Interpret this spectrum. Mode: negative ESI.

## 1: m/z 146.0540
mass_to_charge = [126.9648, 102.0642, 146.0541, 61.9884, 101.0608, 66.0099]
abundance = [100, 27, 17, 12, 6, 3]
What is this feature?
The ion is C6H9O4-. What was isolated is the M+1 isotope of that ion.
